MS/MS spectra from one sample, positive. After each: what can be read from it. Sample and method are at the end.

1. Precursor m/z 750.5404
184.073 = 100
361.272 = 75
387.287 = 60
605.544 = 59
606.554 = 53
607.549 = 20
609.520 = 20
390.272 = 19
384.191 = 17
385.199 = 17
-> The ion is C43H77NO7P+. Class: Glycerophospholipids. This scan alone may not settle the call. Estimated probability 0.94. It comes off at 8.5 min.
Annotated peaks: 387.287: C25H39O3+; 384.191: C19H31NO5P+; 361.272: C23H37O3+

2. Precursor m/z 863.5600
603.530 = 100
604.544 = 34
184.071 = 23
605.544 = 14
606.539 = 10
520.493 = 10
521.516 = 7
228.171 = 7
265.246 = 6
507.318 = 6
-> Ion C45H84O13P+, likely [M+H]+ of C45H83O13P; structure open. Class: Glycerophospholipids. Estimated probability 0.78. It comes off at 8.6 min.
Annotated peaks: 604.544: C39H72O4+•; 603.530: C39H71O4+; 507.318: C25H47O10+

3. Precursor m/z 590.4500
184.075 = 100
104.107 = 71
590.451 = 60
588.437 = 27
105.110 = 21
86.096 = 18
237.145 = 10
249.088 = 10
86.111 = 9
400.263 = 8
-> Ion C32H65NO6P+, likely [M+H]+ of C32H64NO6P; structure open. Class: Glycerophospholipids. Estimated probability 0.89. It comes off at 8.6 min.
Annotated peaks: 590.451: C32H65NO6P+ precursor; 249.088: C10H18O5P+; 104.107: C5H14NO+; 86.096: C5H12N+

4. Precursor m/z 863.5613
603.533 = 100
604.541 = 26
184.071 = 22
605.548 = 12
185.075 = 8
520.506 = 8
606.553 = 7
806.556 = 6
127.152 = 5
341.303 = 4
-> Ion C45H84O13P+, likely [M+H]+ of C45H83O13P; structure open. Class: Glycerophospholipids. Estimated probability 0.83. It comes off at 8.6 min.
Annotated peaks: 605.548: C39H73O4+; 604.541: C39H72O4+•; 603.533: C39H71O4+; 341.303: C21H41O3+

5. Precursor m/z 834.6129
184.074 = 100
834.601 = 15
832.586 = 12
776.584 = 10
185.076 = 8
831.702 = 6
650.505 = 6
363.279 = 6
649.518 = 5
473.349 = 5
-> Best ion formula, uncertain: C47H90KNO6P+. This ion alone may not settle the call. Estimated probability 0.59. It comes off at 8.8 min.
Annotated peaks: 650.505: C37H74KNO3P+; 473.349: C25H55KO3P+

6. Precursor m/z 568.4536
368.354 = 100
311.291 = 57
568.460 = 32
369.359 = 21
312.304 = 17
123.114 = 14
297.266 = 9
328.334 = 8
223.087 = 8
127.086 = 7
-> Best ion formula, uncertain: C33H62NO6+. This scan alone may not settle the call. It comes off at 9.0 min.

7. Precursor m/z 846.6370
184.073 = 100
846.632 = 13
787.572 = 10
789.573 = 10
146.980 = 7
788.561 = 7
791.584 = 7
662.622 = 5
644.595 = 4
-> A weak lead: PC O-42:7, C50H88NO7P, [M+H]+. This scan alone may not settle the call. Estimated probability 0.69. It comes off at 9.1 min.
Annotated peaks: 846.632: C50H89NO7P+ precursor; 789.573: C47H82O7P+ (C3H7N lost); 788.561: C46H79NO7P+ (C4H10 lost); 644.595: C42H78NO3+

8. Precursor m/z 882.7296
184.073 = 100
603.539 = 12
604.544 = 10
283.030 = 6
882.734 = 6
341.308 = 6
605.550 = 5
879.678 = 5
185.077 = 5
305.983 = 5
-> A weak lead: PC O-44:3, C52H100NO7P, [M+H]+. Estimated probability 0.56. It comes off at 9.1 min.
Annotated peaks: 882.734: C52H101NO7P+ precursor; 605.550: C39H73O4+; 604.544: C35H75NO4P+

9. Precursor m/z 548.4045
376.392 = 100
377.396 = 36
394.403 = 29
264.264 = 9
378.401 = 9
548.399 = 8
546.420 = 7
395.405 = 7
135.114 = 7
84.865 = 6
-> Best ion formula, uncertain: C29H59NO6P+. This scan alone may not settle the call. Estimated probability 0.69. It comes off at 9.2 min.
Annotated peaks: 394.403: C26H52NO+; 376.392: C26H50N+

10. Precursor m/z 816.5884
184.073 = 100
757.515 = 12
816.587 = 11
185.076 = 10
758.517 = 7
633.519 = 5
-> Best ion formula, uncertain: C46H84NNaO7P+. Class: Glycerophospholipids. Estimated probability 0.85. It comes off at 9.6 min.
Annotated peaks: 816.587: C46H84NNaO7P+ precursor; 757.515: C43H75NaO7P+ (C3H9N lost)

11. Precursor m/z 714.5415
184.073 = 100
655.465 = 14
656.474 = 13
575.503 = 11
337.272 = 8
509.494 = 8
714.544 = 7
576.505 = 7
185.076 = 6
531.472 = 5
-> Best ion formula, uncertain: C40H77NO7P+. Class: Glycerophospholipids. Estimated probability 0.58. It comes off at 9.6 min.
Annotated peaks: 714.544: C40H77NO7P+ precursor; 656.474: C37H69O7P+•; 655.465: C37H68O7P+ (C3H9N lost); 575.503: C37H67O4+; 531.472: C35H63O3+; 337.272: C21H37O3+

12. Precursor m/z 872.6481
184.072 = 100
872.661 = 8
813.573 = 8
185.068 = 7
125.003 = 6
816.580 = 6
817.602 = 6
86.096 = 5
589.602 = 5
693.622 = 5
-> Best ion formula, uncertain: C50H92NNaO7P+. This ion alone may not settle the call. Estimated probability 0.76. It comes off at 9.7 min.
Annotated peaks: 817.602: C47H87NaO7P+ (C3H5N lost); 813.573: C47H83NaO7P+ (C3H9N lost); 86.096: C5H12N+

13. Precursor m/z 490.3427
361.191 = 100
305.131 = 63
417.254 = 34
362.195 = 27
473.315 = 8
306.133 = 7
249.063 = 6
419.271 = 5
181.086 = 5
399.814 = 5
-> Best ion formula, uncertain: C29H49NO3P+. Estimated probability 0.52. It comes off at 9.8 min.
Annotated peaks: 473.315: C29H46O3P+ (NH3 lost); 419.271: C25H40O3P+ (C4H9N lost); 417.254: C25H38O3P+ (C4H11N lost); 361.191: C21H30O3P+; 305.131: C17H22O3P+
Structure candidates for C29H45O3P [M+NH4]+, most likely first: CC(C)(C)c1ccc(OP(C)(=O)Oc2ccc(C(C)(C)C)cc2C(C)(C)C)c(C(C)(C)C)c1 0.24; bis(2,4-ditert-butylphenyl) methyl phosphite, COP(Oc1ccc(C(C)(C)C)cc1C(C)(C)C)Oc1ccc(C(C)(C)C)cc1C(C)(C)C 0.07; not listed 0.69

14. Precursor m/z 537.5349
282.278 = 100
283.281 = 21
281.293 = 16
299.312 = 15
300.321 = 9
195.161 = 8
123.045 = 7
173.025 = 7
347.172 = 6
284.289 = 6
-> [M+H]+ of C34H68N2O2; a weak lead is N-[2-(hexadecanoylamino)ethyl]hexadecanamide, CCCCCCCCCCCCCCCC(=O)NCCNC(=O)CCCCCCCCCCCCCCC or something close to it. Class: Fatty Acyls. Estimated probability 0.68. It comes off at 10.0 min.
Annotated peaks: 282.278: C18H36NO+
Structure candidates for C34H68N2O2 [M+H]+, most likely first: N-[2-(hexadecanoylamino)ethyl]hexadecanamide, CCCCCCCCCCCCCCCC(=O)NCCNC(=O)CCCCCCCCCCCCCCC 0.68; not listed 0.32

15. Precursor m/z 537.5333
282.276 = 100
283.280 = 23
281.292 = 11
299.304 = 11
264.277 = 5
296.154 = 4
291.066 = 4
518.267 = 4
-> The ion is C34H69N2O2+. This scan alone may not settle the call. Much of the strong signal is not assigned to this ion. It comes off at 10.0 min.

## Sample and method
Organism: Homo sapiens
Mass spectrometer: maXis
Preparation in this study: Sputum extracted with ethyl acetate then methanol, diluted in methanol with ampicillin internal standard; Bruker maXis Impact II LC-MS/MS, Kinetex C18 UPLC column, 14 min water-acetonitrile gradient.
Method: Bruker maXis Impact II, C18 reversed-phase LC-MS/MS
Extract: ethyl acetate and methanol
Clinical group: cystic fibrosis
Material: sputum
Study: Longitudinal CF Sputum Samples
Tags: Cystic Fibrosis
MassIVE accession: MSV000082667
